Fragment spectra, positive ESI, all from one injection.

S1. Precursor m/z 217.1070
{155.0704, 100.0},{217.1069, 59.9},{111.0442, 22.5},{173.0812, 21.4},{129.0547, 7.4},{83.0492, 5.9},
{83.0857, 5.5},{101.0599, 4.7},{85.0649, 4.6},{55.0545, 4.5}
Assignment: Tentatively Lactone G (AA-DEG), O=C1CCCCC(=O)OCCOCCO1 or a related isomer (C10H16O5, [M+H]+). Confidence 0.60. tR 315 s.
Annotated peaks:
- 217.1069 = C10H17O5+ precursor
- 173.0812 = C8H13O4+ loss of C2H4O
- 155.0704 = C8H11O3+ loss of C2H6O2
- 129.0547 = C6H9O3+ loss of C4H8O2
- 111.0442 = C6H7O2+
- 101.0599 = C5H9O2+
- 85.0649 = C5H9O+
- 83.0857 = C6H11+
- 83.0492 = C5H7O+
- 55.0545 = C4H7+
Ranked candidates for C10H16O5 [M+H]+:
- 46% Lactone G (AA-DEG), O=C1CCCCC(=O)OCCOCCO1
- 54% other

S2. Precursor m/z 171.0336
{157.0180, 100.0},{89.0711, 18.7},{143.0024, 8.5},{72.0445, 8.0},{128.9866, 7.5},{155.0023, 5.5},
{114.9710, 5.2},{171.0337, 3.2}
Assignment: Probably not a sample metabolite as such: calcium adduct ion, CaC7H10NNa+. Confidence 0.72. tR 317 s.

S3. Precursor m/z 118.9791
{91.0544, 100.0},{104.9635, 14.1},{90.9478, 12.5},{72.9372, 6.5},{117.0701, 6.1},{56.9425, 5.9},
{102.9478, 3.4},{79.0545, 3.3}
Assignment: Losses from the precursor: C2H4 to 90.9478. No formula scored well. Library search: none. tR 318 s.

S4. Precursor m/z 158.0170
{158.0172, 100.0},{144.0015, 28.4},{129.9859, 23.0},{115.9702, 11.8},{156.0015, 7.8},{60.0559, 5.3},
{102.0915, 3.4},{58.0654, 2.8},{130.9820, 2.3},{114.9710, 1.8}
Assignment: Likely metal adduct ion. Confidence 0.65. tR 318 s.

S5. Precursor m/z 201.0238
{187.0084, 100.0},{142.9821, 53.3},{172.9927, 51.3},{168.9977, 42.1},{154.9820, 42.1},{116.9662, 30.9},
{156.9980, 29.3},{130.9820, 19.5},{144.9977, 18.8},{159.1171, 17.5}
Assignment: Losses from the precursor: C2H4 to 172.9927, CH4O to 168.9977, C2H6O to 154.9820. No formula scored well. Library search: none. tR 318 s.

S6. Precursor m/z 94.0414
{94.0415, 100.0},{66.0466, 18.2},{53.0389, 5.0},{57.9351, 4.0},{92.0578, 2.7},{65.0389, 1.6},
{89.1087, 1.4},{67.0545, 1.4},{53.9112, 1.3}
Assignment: Losses from the precursor: CO to 66.0466. By mass alone: 65.0389 C5H5+, 53.0389 C4H5+. No formula scored well. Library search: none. tR 319 s.

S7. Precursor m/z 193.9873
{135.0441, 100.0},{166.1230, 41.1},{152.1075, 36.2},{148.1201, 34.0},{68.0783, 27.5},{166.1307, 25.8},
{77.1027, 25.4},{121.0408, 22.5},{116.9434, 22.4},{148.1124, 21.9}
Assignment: No formula scored well. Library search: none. tR 319 s.

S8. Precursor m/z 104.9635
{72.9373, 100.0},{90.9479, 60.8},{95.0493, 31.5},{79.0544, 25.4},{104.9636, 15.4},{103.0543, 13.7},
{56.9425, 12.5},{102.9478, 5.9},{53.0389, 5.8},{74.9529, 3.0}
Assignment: Probably not a sample metabolite as such: iron adduct ion, FeCH5O2+. Confidence 0.97. tR 320 s.

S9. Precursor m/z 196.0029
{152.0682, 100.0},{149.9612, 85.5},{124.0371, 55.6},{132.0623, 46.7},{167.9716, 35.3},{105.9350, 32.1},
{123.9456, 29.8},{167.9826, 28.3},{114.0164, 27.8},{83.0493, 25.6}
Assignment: Probably not a sample metabolite as such: iron adduct ion, FeC4H12O5+. This scan alone may not settle the call. Confidence 0.95. tR 321 s.

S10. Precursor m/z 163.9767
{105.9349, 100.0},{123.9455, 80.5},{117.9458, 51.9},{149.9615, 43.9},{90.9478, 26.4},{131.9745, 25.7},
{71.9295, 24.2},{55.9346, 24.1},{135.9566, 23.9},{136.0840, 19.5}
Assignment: Likely inorganic or metal-containing ion. Confidence 0.80. tR 322 s.

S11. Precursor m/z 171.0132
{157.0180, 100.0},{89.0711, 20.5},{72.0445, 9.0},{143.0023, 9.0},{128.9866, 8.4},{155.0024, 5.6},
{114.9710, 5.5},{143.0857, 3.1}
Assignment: No formula scored well. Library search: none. tR 322 s.

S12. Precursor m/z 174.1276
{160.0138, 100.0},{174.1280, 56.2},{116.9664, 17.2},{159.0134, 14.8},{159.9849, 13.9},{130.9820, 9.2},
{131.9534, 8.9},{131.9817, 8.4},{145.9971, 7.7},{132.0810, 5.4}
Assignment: Best ion formula, uncertain: C12H16N+. Another ion of the same compound would help confirm this. Much of the strong signal is not assigned to this ion. tR 323 s.

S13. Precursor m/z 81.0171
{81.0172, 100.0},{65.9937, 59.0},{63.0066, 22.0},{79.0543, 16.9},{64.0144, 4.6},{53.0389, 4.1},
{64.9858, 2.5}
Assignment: Losses from the precursor: H2O to 63.0066. No formula scored well. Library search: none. tR 323 s.

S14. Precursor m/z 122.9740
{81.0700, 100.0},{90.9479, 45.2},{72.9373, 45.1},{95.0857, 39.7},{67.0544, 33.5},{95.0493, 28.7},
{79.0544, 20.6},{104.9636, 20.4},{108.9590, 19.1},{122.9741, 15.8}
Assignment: Losses from the precursor: H2O to 104.9636, CH4O to 90.9479. No formula scored well. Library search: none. tR 323 s.

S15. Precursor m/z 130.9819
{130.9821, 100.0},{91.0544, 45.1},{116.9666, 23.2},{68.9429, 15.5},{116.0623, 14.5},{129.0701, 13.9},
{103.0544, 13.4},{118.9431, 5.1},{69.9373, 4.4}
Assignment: No formula scored well. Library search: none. tR 324 s.

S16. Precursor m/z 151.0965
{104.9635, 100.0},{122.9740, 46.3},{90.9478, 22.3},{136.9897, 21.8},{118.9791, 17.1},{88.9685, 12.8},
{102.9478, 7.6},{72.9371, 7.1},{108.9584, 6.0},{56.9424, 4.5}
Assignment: Likely formula C6H14O4 ([M+H]+, ion C6H15O4+). Much of the strong signal is not assigned to this ion. tR 324 s.

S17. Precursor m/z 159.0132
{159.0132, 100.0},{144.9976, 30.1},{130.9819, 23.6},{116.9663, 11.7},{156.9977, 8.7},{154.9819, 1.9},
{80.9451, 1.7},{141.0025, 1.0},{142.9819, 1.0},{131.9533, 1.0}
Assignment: Likely inorganic or metal-containing ion. This scan alone may not settle the call. Confidence 0.78. tR 326 s.

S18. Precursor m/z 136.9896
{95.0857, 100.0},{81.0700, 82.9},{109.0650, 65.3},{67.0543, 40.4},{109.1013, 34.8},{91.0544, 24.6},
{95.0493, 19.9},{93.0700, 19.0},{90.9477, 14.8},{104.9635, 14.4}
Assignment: Losses from the precursor: CH4O to 104.9635, C2H6O to 90.9477. No formula scored well. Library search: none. tR 326 s.

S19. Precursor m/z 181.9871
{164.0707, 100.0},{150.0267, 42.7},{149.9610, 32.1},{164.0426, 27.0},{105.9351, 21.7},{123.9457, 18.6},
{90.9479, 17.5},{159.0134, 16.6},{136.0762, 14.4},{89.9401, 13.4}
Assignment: Likely inorganic or metal-containing ion. Confidence 0.80. tR 326 s.

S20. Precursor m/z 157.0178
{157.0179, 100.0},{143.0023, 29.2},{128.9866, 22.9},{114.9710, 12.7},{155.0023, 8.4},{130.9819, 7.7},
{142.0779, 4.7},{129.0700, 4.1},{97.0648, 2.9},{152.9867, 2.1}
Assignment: Losses from the precursor: C2H4 to 128.9866, C3H6 to 114.9710. No formula scored well. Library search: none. tR 327 s.

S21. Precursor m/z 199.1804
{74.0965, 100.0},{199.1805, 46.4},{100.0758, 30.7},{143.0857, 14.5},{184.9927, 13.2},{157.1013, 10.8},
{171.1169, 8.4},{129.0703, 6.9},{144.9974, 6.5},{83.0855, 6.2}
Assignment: Tentatively 3-cyclohexyl-1,1-diethylurea, CCN(CC)C(=O)NC1CCCCC1 or a related isomer (C11H22N2O, [M+H]+). Confidence 0.50. tR 327 s.
Annotated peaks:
- 199.1805 = C11H23N2O+ precursor
- 100.0758 = C5H10NO+ loss of C6H13N
- 83.0855 = C6H11+
- 74.0965 = C4H12N+
Ranked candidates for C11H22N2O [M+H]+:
- 28% 3-cyclohexyl-1,1-diethylurea, CCN(CC)C(=O)NC1CCCCC1
- 72% other

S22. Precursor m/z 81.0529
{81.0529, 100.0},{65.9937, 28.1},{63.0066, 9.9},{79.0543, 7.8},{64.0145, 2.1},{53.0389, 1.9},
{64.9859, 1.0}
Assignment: Best ion formula, uncertain: C5H6N+. What was isolated is the M+1 isotope of that ion. tR 329 s.

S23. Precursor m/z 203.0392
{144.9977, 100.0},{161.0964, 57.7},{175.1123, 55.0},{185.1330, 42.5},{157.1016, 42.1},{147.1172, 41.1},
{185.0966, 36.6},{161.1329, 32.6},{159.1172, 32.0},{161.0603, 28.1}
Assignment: No formula scored well. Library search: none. tR 329 s.

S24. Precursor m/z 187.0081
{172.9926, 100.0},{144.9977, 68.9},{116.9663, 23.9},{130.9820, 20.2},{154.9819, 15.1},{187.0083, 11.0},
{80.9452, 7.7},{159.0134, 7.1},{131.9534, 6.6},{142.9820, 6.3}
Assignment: Losses from the precursor: CH4O to 154.9819, C2H2O to 144.9977. No formula scored well. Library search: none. tR 329 s.

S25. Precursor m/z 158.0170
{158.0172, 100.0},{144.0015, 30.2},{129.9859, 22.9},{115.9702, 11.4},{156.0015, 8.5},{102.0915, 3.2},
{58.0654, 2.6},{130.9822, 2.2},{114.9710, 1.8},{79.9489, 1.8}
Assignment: Likely metal adduct ion. Confidence 0.65. tR 329 s.

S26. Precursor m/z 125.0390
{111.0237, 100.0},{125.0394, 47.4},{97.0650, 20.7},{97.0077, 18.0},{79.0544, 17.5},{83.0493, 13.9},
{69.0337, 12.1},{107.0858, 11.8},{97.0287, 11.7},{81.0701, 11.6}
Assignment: Losses from the precursor: C2H4 to 97.0077. No formula scored well. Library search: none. tR 330 s.

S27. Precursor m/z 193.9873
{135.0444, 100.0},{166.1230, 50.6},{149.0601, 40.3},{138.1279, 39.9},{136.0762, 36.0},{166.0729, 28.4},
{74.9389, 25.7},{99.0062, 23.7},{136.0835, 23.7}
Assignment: No formula scored well. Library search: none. tR 330 s.

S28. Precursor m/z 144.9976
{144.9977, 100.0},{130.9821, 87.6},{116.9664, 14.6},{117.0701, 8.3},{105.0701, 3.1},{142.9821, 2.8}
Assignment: Likely inorganic or metal-containing ion. Confidence 0.80. tR 331 s.

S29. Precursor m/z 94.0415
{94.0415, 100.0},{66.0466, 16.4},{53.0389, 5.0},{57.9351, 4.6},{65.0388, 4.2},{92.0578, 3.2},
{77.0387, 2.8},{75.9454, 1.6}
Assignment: Losses from the precursor: CO to 66.0466. By mass alone: 77.0387 C6H5+, 65.0388 C5H5+, 53.0389 C4H5+. No formula scored well. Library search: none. tR 331 s.

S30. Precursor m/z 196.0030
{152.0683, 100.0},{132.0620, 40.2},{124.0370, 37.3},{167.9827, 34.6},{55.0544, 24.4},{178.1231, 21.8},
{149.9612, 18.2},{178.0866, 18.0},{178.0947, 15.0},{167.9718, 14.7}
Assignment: Probably not a sample metabolite as such: iron adduct ion, FeC4H12O5+. This scan alone may not settle the call. Confidence 0.95. tR 331 s.

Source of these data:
MS platform: Q Exactive HF
Study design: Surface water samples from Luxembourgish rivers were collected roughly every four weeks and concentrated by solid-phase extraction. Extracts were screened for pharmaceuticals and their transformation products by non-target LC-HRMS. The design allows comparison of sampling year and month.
Method: LC-HRMS Q Exactive HF, positive mode
Material: river surface water
Extract: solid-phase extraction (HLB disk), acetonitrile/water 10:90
Setting: river, Luxembourg monitoring
Project: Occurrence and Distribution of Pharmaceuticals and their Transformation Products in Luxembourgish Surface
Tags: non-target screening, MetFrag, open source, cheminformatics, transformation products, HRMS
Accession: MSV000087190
